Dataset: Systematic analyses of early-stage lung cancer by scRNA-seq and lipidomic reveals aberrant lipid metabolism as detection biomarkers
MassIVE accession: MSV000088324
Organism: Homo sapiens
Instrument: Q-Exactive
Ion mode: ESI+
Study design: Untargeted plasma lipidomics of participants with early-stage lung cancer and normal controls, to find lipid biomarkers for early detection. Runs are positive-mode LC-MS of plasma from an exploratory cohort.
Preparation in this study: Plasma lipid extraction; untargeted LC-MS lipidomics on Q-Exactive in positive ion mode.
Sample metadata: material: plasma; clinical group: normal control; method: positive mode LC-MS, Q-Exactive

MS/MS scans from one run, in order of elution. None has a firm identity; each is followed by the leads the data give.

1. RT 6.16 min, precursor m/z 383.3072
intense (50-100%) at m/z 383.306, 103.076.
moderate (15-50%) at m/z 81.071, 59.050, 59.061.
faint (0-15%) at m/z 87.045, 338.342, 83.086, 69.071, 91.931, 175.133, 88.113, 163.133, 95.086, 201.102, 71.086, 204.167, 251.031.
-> Small ions: 163.133 C8H19O3+, 95.086 C7H11+, 88.113 C5H14N+, 87.045 C4H7O2+, 83.086 C6H11+, 81.071 C6H9+, 71.086 C5H11+, 69.071 C5H9+, 59.061 C2H7N2+, 59.050 C3H7O+. No confident formula. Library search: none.

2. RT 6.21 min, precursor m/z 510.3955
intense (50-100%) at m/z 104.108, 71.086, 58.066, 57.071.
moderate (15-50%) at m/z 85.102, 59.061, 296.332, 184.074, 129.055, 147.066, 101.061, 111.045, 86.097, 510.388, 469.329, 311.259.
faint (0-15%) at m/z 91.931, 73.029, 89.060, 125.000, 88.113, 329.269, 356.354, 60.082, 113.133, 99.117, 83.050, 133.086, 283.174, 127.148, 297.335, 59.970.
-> Tentative composition C26H57NO6P+. A better scan would help confirm this. (p = 0.52).
Assigned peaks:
356.354 = C22H46NO2+
296.332 = C20H42N+
129.055 = C6H9O3+
125.000 = C2H6O4P+
113.133 = C8H17+
111.045 = C6H7O2+
104.108 = C5H14NO+
101.061 = C5H9O2+
99.117 = C7H15+
88.113 = C5H14N+
86.097 = C5H12N+
85.102 = C6H13+
83.050 = C5H7O+
73.029 = C3H5O2+
71.086 = C5H11+
60.082 = C3H10N+
58.066 = C3H8N+
57.071 = C4H9+

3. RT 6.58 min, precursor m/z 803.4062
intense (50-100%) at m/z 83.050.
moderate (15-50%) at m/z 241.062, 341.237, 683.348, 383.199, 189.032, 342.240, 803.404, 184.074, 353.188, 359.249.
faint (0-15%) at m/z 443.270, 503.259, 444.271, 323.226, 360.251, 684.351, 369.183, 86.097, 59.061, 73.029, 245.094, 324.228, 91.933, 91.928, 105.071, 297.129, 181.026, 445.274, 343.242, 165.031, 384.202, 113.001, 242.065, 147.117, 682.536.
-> Small ions: 86.097 C5H12N+, 73.029 C3H5O2+, 59.061 C2H7N2+. No confident formula. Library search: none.

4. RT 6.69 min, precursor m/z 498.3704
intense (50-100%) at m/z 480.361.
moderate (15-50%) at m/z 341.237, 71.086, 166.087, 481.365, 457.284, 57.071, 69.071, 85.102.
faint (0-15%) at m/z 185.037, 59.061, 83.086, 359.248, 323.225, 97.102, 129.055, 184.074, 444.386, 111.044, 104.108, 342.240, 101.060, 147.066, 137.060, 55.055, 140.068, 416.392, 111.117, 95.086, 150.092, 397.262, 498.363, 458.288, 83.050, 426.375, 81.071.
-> Mass differences fit H2O to 480.361. Ranked ion formulas (unconfirmed): C30H48N3O3+ (score 0.53, explains 85%). If right, neutral C30H47N3O3, [M+H]+. Assuming C30H48N3O3+: peaks explained: 480.361 C30H46N3O2+, 166.087 C9H12NO2+, 150.092 C9H12NO+, 137.060 C8H9O2+, 129.055 C6H9O3+, 111.117 C8H15+, 111.044 C6H7O2+, 104.108 C5H14NO+, 101.060 C5H9O2+, 97.102 C7H13+, 95.086 C7H11+, 85.102 C6H13+, 83.086 C6H11+, 71.086 C5H11+, 69.071 C5H9+, 59.061 C2H7N2+, 57.071 C4H9+, 55.055 C4H7+. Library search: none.

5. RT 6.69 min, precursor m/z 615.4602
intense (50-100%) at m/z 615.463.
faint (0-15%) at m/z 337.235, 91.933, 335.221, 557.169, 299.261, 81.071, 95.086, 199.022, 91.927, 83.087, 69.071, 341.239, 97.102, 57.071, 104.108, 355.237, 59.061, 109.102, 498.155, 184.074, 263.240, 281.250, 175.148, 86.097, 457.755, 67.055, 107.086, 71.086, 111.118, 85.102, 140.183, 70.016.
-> Small ions: 111.118 C8H15+, 109.102 C8H13+, 107.086 C8H11+, 104.108 C5H14NO+, 97.102 C7H13+, 95.086 C7H11+, 86.097 C5H12N+, 85.102 C6H13+, 83.087 C6H11+, 81.071 C6H9+, 71.086 C5H11+, 69.071 C5H9+, 67.055 C5H7+, 59.061 C2H7N2+, 57.071 C4H9+. Often a marker: 104.108 (choline); isomers are possible. No confident formula. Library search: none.

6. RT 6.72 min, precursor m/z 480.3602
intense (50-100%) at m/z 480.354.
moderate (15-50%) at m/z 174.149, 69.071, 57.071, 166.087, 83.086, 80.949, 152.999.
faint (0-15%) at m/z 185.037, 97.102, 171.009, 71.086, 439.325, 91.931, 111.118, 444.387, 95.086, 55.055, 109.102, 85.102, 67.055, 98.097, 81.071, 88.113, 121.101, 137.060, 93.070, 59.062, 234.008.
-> Mass differences fit HCl to 444.387. Small ions: 121.101 C9H13+, 111.118 C8H15+, 109.102 C8H13+, 98.097 C6H12N+, 97.102 C7H13+, 95.086 C7H11+, 93.070 C7H9+, 88.113 C5H14N+, 85.102 C6H13+, 83.086 C6H11+, 81.071 C6H9+, 71.086 C5H11+, 69.071 C5H9+, 67.055 C5H7+, 59.062 C2H7N2+, 57.071 C4H9+, 55.055 C4H7+. No confident formula. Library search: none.

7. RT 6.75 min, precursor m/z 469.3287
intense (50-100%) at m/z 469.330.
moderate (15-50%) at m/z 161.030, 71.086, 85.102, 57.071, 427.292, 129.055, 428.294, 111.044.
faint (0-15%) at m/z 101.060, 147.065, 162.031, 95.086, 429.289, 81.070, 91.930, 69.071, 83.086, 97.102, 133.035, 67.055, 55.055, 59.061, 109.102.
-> Tentative composition C28H46NaO4+. Another ion of the same compound would help confirm this. (p = 0.69).
Assigned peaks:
469.330 = C28H46NaO4+ precursor
428.294 = C25H41NaO4+•
147.065 = C6H11O4+
129.055 = C6H9O3+
111.044 = C6H7O2+
109.102 = C8H13+
101.060 = C5H9O2+
97.102 = C7H13+
95.086 = C7H11+
85.102 = C6H13+
83.086 = C6H11+
81.070 = C6H9+
71.086 = C5H11+
69.071 = C5H9+
67.055 = C5H7+
57.071 = C4H9+
55.055 = C4H7+

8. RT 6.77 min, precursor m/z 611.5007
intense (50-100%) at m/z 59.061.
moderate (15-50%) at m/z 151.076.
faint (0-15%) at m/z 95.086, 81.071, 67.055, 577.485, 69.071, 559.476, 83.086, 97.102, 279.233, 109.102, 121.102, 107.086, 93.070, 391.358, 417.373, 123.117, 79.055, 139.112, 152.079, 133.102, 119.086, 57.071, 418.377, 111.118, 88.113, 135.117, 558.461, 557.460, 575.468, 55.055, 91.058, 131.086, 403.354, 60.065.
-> Small ions: 97.102 C7H13+, 95.086 C7H11+, 83.086 C6H11+, 81.071 C6H9+, 69.071 C5H9+, 67.055 C5H7+, 59.061 C2H7N2+. No confident formula. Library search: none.

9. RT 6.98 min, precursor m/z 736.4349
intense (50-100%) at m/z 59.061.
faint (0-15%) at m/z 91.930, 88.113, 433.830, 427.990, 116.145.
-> Small ions: 88.113 C5H14N+, 59.061 C2H7N2+. No confident formula. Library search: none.

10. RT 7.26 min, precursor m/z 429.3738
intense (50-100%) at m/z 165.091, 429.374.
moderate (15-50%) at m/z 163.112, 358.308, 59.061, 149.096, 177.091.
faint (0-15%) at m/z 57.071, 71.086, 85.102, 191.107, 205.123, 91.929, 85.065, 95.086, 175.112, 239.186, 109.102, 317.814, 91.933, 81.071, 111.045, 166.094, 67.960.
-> Ion C29H49O2+, likely [M+H]+ of C29H48O2; structure open. Likely class: Prenol lipids. (p = 0.71).
Assigned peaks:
429.374 = C29H49O2+ precursor
205.123 = C13H17O2+
191.107 = C12H15O2+
177.091 = C11H13O2+
175.112 = C12H15O+
165.091 = C10H13O2+
163.112 = C11H15O+
149.096 = C10H13O+
109.102 = C8H13+
95.086 = C7H11+
85.102 = C6H13+
85.065 = C5H9O+
71.086 = C5H11+
57.071 = C4H9+
Chance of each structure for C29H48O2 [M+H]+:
Cc1c(C)c2c(c(C)c1O)CCC(C)(C=CCC(C)CCCC(C)CCCC(C)C)O2 30%
Cc1c(C)c2c(c(C)c1O)CCC(C)(CCCC(C)CCCC(C)CCC1CC1C)O2 4%
C=C(C)C(CCC(C)CCCC(C)C)CCC1(C)CCc2c(C)c(O)c(C)c(C)c2O1 3%
not listed 63%

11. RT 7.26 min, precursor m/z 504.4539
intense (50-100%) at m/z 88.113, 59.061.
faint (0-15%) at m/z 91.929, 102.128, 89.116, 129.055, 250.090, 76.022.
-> Small ions: 88.113 C5H14N+, 59.061 C2H7N2+. Ranked ion formulas (unconfirmed): C31H58N3O2+ (score 0.15, explains 75%). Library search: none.

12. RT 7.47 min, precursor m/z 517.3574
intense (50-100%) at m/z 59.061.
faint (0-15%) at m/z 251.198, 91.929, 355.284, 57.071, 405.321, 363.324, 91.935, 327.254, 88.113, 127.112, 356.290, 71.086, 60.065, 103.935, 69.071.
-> Small ions: 59.061 C2H7N2+, 57.071 C4H9+. No confident formula. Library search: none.

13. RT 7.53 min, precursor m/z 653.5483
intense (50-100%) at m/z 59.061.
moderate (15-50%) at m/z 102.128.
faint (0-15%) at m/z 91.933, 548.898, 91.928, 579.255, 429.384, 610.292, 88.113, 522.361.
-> Small ions: 102.128 C6H16N+, 59.061 C2H7N2+. No confident formula. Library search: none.

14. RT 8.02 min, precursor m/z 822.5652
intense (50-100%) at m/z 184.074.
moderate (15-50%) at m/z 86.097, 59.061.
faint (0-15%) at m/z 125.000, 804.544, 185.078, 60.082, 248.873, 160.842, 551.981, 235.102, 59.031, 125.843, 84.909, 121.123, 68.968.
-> Ion C46H81NO9P+, likely [M+H]+ of C46H80NO9P; structure open. Likely class: Glycerophospholipids. (p = 0.88).
Assigned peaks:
125.000 = C2H6O4P+
86.097 = C5H12N+

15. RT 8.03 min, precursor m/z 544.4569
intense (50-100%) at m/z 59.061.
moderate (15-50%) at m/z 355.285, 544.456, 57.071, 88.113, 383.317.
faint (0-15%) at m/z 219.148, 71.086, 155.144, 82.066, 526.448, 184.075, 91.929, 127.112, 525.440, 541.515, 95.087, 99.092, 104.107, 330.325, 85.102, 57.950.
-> Ion formula C31H62NO6+; adduct and structure open. Likely class: Glycerolipids. (p = 1.00).
Assigned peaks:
544.456 = C31H62NO6+ precursor
526.448 = C31H60NO5+ loss of H2O
383.317 = C23H43O4+
355.285 = C21H39O4+
155.144 = C10H19O+
127.112 = C8H15O+
95.087 = C7H11+
85.102 = C6H13+
71.086 = C5H11+
57.071 = C4H9+

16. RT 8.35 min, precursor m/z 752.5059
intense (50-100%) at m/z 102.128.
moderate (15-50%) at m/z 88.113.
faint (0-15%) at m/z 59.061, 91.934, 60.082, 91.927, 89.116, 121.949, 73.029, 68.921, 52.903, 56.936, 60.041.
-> Small ions: 102.128 C6H16N+, 88.113 C5H14N+, 60.082 C3H10N+, 59.061 C2H7N2+. No confident formula. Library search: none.
